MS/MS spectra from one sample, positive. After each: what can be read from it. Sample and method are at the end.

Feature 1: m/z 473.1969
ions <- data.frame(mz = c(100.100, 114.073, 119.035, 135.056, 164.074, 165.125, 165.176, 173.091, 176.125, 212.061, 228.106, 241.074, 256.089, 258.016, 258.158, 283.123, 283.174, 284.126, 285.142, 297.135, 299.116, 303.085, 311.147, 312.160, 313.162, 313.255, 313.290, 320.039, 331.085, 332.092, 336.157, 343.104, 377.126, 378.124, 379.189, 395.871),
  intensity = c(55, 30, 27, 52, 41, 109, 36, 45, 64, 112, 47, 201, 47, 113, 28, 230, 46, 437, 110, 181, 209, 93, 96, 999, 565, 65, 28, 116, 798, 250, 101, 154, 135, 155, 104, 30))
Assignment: Best ion formula, uncertain: C22H29N6O4S+. It comes off at 1104 s.
Possible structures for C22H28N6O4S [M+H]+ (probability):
- 11% CCCc1nc(C)c2c(=O)[nH]c(-c3cc(S(=O)(=O)N4C=CN(C)CC4)ccc3OCC)nn12 (in silico)
- 89% something else
Peaks:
- 379.189 C20H23N6O2+
- 378.124 C16H20N5O4S+
- 313.162 C18H23N3S+•
- 312.160 C19H22NO3+
- 299.116 C15H15N4O3+
- 297.135 C8H21N6O4S+
- 285.142 C17H21N2S+
- 283.123 C12H19N4O2S+
- 241.074 C14H11NO3+•
- 228.106 C11H18NO2S+
- 212.061 C7H10N5OS+
- 165.125 C6H17N2O3+
- 164.074 C6H14NO2S+
- 135.056 C7H7N2O+

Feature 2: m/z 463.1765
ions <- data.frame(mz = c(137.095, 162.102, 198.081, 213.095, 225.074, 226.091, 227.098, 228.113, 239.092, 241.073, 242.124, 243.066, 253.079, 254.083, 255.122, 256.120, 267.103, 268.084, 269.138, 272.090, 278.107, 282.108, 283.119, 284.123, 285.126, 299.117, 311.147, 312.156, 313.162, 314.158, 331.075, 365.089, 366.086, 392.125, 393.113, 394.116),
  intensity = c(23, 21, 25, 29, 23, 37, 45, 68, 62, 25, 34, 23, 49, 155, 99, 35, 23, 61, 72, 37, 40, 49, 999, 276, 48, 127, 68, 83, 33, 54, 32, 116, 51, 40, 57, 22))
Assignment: Best ion formula, uncertain: C20H27N6O5S+. A better scan would help confirm this. It comes off at 1249 s.
Peaks:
- 312.156 C14H22N3O5+
- 311.147 C12H19N6O4+
- 278.107 C11H20NO5S+
- 268.084 C13H10N5O2+
- 227.098 C9H15N4OS+

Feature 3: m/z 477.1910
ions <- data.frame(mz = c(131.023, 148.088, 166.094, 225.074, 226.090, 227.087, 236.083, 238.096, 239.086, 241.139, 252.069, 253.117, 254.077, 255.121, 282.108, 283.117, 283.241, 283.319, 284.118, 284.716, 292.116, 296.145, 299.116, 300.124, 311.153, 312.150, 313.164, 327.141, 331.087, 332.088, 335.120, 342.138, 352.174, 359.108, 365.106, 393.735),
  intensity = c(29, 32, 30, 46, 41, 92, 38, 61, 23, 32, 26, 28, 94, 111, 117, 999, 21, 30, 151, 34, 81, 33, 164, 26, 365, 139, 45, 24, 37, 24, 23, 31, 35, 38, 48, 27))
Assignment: Best ion formula, uncertain: C21H29N6O5S+. It comes off at 1428 s.
Peaks:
- 312.150 C13H22N5O2S+
- 299.116 C17H17NO4+•
- 254.077 C10H12N3O5+
- 226.090 C11H16NO2S+

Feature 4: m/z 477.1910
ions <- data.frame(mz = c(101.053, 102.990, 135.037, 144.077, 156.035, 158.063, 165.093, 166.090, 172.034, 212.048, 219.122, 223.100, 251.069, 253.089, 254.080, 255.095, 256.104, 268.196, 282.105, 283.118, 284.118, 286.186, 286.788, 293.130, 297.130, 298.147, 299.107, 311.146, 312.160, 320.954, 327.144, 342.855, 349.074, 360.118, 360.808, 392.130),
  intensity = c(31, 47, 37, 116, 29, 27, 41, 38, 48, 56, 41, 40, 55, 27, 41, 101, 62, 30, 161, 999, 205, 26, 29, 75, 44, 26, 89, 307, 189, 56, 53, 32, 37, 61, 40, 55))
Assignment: Best ion formula, uncertain: C21H29N6O5S+. It comes off at 1458 s.
Peaks:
- 283.118 C12H17N3O5+•
- 282.105 C13H18N2O3S+•
- 255.095 C15H15N2S+
- 144.077 C5H10N3O2+

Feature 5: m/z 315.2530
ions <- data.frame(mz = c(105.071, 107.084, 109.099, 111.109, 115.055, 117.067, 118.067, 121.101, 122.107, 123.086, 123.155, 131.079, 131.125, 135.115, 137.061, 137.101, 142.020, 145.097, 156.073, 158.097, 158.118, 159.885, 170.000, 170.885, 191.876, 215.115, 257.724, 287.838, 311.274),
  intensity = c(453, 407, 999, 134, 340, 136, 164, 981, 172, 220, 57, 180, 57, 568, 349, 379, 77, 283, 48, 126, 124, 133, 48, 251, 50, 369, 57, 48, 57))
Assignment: Best ion formula, uncertain: C18H35O4+. Much of the strong signal is not assigned to this ion. It comes off at 1622 s.

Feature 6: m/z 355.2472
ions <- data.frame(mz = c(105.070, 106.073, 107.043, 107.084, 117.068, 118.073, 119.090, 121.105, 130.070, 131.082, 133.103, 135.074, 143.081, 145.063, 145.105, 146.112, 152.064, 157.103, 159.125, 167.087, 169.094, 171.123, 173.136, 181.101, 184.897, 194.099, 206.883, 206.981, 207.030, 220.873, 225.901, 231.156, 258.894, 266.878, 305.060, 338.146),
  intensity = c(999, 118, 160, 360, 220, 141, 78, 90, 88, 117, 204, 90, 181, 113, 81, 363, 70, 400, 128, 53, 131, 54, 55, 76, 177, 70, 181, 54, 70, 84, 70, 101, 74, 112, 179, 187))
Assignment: Best ion formula, uncertain: C20H35O5+. Much of the strong signal is not assigned to this ion. It comes off at 1758 s.

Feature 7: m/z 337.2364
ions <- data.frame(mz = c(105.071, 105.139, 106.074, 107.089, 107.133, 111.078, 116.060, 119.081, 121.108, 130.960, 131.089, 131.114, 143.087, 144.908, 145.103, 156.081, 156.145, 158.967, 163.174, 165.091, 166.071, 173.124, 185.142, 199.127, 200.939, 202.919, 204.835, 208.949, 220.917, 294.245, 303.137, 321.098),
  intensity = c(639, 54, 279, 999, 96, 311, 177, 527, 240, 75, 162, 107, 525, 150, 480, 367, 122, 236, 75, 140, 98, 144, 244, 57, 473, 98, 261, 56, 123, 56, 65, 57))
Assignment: Best ion formula, uncertain: C20H33O4+. Much of the strong signal is not assigned to this ion. It comes off at 1924 s.

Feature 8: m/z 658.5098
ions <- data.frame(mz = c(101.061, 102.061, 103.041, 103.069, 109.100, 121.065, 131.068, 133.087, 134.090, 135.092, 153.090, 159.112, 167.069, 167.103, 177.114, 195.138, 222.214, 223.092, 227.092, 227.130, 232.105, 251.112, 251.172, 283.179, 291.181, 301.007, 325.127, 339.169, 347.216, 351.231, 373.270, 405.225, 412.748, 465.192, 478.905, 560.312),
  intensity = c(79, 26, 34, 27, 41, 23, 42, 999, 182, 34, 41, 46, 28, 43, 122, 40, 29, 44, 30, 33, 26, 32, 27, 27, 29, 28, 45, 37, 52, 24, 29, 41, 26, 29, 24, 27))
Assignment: Likely formula C33H68O11 ([M+NH4]+, ion C33H72NO11+). It comes off at 2232 s.
Possible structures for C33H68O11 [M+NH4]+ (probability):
- 38% C13-Alcohol-10-ethoxylate, CCCCCCCCCCCCCOCCOCCOCCOCCOCCOCCOCCOCCOCCOCCO
- 3% CCCCCCCCCCCC(C)OCCOCCOCCOCCOCCOCCOCCOCCOCCOCCO
- 59% something else
Peaks:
- 195.138 C12H19O2+
- 177.114 C8H17O4+
- 133.087 C6H13O3+
- 101.061 C5H9O2+

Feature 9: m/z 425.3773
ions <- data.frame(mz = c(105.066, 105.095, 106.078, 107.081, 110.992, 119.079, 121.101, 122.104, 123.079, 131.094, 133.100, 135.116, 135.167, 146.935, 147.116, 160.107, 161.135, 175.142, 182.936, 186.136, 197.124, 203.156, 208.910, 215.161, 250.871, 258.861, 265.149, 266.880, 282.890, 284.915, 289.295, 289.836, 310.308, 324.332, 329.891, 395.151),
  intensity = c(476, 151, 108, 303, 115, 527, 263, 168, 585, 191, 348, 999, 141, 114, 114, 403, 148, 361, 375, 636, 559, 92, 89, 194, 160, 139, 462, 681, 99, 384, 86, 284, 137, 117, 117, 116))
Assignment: Best ion formula, uncertain: C30H49O+. A better scan would help confirm this. Much of the strong signal is not assigned to this ion. It comes off at 2298 s.

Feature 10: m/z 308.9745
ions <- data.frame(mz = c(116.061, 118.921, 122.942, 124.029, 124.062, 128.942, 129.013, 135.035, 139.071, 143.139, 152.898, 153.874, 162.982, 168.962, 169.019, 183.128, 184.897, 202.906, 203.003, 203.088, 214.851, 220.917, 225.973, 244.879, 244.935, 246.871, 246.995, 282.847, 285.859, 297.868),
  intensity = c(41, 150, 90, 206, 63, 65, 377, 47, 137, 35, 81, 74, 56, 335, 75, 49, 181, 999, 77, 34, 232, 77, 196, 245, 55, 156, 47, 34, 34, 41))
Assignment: Likely inorganic or metal-containing ion. It comes off at 2337 s.

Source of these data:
Sample origin: Homo sapiens
MS platform: 6530 QTOF
Time: 4 hours
Material: liver microsomes
Study: sildenafil 5 species in vitro 4 hours data.
